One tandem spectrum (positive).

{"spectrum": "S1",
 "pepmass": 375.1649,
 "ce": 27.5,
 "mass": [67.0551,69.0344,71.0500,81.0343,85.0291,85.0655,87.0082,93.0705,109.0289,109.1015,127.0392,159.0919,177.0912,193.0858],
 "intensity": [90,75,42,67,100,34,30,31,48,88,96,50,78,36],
 "ion": ["C5H7+","C4H5O+","C4H7O+","C5H5O+","C4H5O2+","C5H9O+","C3H3O3+","C7H9+","C6H5O2+","C8H13+","C6H7O3+","","C11H13O2+","C11H13O3+"]}
Best ion formula, uncertain: C17H27O9+.

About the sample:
Study organism: Selaginella moellendorffii
MS platform: Q Exactive
Title: Reference metabolome of Selaginella moellendorffii, several tissues, redundant spectra removed
